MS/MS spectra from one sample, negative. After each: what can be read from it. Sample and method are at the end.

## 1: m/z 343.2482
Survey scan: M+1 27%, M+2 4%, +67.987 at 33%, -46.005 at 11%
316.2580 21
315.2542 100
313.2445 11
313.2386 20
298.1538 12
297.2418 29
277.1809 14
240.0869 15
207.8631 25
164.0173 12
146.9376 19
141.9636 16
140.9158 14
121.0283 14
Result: Tentative composition C19H35O5-. Confidence 0.78. Retention 500 s. CE 15.
Fragment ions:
  121.0283 = C7H5O2-
  277.1809 = C17H25O3-
  297.2418 = C18H33O3-
  313.2386 = C18H33O4-
  315.2542 = C18H35O4-

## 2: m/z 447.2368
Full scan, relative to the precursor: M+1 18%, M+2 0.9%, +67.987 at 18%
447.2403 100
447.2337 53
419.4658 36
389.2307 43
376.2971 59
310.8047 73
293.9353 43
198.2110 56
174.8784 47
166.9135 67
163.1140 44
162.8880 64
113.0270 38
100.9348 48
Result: Tentative composition C25H35O7-. This scan alone may not settle the call. Much of the strong signal is not assigned to this ion. Retention 498 s. CE 15.

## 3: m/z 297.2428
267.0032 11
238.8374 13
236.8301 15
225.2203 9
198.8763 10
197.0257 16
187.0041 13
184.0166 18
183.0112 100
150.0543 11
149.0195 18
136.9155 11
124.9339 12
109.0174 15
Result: Tentative composition C18H33O3-. This scan alone may not settle the call. Much of the strong signal is not assigned to this ion. The spectrum may be mixed. Retention 561 s. CE 15.

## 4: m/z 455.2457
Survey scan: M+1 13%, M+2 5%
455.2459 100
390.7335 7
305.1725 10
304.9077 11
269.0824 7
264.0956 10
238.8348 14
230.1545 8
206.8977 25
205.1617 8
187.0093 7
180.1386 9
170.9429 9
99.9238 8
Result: The ion is C24H39O6S-. This scan alone may not settle the call. Retention 496 s. CE 15.

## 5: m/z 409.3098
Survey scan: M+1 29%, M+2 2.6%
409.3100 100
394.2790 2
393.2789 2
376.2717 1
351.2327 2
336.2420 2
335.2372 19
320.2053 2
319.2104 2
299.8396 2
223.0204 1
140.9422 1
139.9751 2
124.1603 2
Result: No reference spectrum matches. Ranked ion formulas (unconfirmed): C28H41O2- 0.16. Retention 642 s. CE 15.

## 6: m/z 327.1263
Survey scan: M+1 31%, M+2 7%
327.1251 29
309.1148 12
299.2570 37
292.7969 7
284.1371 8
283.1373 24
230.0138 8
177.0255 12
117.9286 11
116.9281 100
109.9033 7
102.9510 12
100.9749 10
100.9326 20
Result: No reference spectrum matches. Formula: undetermined. Losses from the precursor: H2O to 309.1148, CO2 to 283.1373. Retention 577 s. CE 15.

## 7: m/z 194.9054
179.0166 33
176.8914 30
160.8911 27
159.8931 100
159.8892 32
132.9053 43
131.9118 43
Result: Likely inorganic or metal-containing ion. This scan alone may not settle the call. Confidence 0.78. The spectrum may be mixed. Retention 487 s. CE 15.

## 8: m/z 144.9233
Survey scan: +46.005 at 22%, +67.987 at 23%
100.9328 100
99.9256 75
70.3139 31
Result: Likely inorganic or metal-containing ion. This scan alone may not settle the call. Confidence 0.78. Retention 589 s. CE 15.

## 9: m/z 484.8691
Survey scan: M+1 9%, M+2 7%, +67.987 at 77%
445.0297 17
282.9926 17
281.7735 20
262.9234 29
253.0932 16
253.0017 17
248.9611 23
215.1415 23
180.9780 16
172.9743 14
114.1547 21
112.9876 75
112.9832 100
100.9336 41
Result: Likely inorganic or metal-containing ion. This scan alone may not settle the call. Confidence 0.78. Retention 721 s. CE 15.

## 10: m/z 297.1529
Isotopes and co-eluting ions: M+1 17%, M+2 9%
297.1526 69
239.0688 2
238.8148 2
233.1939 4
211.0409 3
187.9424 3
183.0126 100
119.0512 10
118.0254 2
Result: C16H25O3S-; most likely C16H26O3S as [M-H]-. No structure assigned. This scan alone may not settle the call. Confidence 0.92. Retention 632 s. CE 15.
Ranked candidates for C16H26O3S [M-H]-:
  4-decan-5-ylbenzenesulfonic acid, CCCCCC(CCCC)c1ccc(S(=O)(=O)O)cc1 0.12
  4-decan-3-ylbenzenesulfonic acid, CCCCCCCC(CC)c1ccc(S(=O)(=O)O)cc1 0.04
  C10-LAS, CCCCCCC(CCC)c1ccc(S(=O)(=O)O)cc1 0.03
  something else 0.81
Fragment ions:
  119.0512 = C8H7O-
  183.0126 = C8H7O3S-
  297.1526 = precursor

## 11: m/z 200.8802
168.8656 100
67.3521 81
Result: Likely inorganic or metal-containing ion. This scan alone may not settle the call. Confidence 0.78. The spectrum may be mixed. Retention 817 s. CE 15.

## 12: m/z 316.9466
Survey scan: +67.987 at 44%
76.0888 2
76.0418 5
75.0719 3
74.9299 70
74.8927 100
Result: Likely inorganic or metal-containing ion. This scan alone may not settle the call. Confidence 0.77. Retention 555 s. CE 15.

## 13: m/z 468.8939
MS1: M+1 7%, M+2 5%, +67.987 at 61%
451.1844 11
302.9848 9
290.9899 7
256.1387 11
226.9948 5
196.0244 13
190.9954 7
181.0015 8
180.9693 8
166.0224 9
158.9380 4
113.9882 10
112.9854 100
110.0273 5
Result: Likely inorganic or metal-containing ion. This scan alone may not settle the call. Confidence 0.77. Retention 773 s. CE 15.

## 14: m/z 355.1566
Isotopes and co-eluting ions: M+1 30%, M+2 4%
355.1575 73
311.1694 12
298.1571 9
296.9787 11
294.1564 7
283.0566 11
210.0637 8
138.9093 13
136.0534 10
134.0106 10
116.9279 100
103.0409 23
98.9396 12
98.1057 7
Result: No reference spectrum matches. Formula: undetermined. Losses from the precursor: CO2 to 311.1694. Retention 611 s. CE 15.

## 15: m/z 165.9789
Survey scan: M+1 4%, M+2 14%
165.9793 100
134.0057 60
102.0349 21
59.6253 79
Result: The ion is C7H4NS2-. Likely class: Benzothiazoles. Confidence 0.99. Retention 505 s. CE 15.
Fragment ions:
  102.0349 = C7H4N-
  134.0057 = C7H4NS-
  165.9793 = precursor

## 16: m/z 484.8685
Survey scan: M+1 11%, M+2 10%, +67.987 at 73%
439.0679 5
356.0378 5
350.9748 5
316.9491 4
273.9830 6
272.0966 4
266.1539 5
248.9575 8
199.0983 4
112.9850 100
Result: Likely salt cluster ion: C7H7O14Na4K2-. Confidence 0.78. Retention 769 s. CE 15.

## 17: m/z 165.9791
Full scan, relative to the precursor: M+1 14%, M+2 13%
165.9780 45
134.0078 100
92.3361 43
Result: [M-H]- of C7H5NS2, probably 2-Mercaptobenzothiazole, Sc1nc2ccccc2s1. This scan alone may not settle the call. Confidence 0.81. Retention 563 s. CE 15.
Ranked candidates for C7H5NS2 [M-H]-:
  2-Mercaptobenzothiazole, Sc1nc2ccccc2s1 0.81
  something else 0.19
Fragment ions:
  134.0078 = C7H4NS-
  165.9780 = precursor

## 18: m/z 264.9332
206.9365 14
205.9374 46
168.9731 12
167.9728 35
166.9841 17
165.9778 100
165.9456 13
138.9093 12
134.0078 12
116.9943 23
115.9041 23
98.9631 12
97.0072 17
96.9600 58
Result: Likely inorganic or metal-containing ion. This scan alone may not settle the call. Confidence 0.78. The spectrum may be mixed. Retention 655 s. CE 15.

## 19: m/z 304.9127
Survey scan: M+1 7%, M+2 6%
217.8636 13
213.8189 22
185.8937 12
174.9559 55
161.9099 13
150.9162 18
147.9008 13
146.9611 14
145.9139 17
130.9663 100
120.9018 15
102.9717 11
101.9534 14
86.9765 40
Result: Likely inorganic or metal-containing ion. This scan alone may not settle the call. Confidence 0.77. Retention 807 s. CE 15.

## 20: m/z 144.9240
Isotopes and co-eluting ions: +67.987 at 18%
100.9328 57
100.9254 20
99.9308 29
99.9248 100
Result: Likely metal adduct ion. This scan alone may not settle the call. Confidence 0.75. Retention 631 s. CE 15.

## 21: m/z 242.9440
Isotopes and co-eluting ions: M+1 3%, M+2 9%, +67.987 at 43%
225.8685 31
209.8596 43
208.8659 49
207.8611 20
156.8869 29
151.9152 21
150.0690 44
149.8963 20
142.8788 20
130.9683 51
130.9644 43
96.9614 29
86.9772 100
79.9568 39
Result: Likely inorganic or metal-containing ion. This scan alone may not settle the call. Confidence 0.78. Retention 820 s. CE 15.

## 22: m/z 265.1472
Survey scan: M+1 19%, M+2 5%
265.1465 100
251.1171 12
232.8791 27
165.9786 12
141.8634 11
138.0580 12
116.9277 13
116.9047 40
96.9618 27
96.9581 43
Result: Tentative composition C12H25O4S-. This scan alone may not settle the call. Much of the strong signal is not assigned to this ion. Retention 490 s. CE 15.

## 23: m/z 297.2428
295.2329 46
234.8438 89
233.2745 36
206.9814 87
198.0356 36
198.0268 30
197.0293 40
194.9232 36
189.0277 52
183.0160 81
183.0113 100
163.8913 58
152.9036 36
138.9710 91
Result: The ion is C18H33O3-. This scan alone may not settle the call. Much of the strong signal is not assigned to this ion. The spectrum may be mixed. Retention 533 s. CE 15.

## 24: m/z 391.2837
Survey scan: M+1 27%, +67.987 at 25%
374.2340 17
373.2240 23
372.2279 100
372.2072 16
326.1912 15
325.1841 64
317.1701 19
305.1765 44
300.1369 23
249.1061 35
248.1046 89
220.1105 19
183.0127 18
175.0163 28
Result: The ion is C24H39O4-. This scan alone may not settle the call. Retention 495 s. CE 15.

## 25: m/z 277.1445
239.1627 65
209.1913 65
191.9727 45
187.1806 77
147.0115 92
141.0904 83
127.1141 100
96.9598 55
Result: C16H21O4-; most likely C16H22O4 as [M-H]-. No structure assigned. Much of the strong signal is not assigned to this ion. Retention 507 s. CE 15.

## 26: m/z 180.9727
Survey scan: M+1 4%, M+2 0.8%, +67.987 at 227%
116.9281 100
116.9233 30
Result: Likely inorganic or metal-containing ion. This scan alone may not settle the call. Confidence 0.78. Retention 796 s. CE 15.

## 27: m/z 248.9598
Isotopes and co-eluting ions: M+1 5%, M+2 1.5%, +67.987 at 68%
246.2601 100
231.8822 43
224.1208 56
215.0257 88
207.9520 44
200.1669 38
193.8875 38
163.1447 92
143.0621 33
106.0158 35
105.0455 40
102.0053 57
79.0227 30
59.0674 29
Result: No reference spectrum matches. Formula: undetermined. Retention 799 s. CE 15.

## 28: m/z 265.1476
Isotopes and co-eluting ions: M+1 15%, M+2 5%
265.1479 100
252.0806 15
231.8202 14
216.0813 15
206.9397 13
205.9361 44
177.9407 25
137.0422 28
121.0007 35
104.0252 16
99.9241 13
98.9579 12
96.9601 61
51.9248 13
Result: Tentative composition C12H25O4S-. This scan alone may not settle the call. Much of the strong signal is not assigned to this ion. Retention 538 s. CE 15.

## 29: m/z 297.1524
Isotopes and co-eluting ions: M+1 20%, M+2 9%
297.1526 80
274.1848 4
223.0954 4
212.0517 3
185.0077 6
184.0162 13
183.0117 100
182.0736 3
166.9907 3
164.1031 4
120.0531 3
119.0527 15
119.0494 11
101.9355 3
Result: C16H25O3S-; most likely C16H26O3S as [M-H]-. No structure assigned. This scan alone may not settle the call. Confidence 0.91. Retention 608 s. CE 15.
Fragment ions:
  119.0494 = C8H7O-
  119.0527 = C5H11OS-
  183.0117 = C8H7O3S-
  297.1526 = precursor

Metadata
MS platform: Waters SYNAPT G2-S
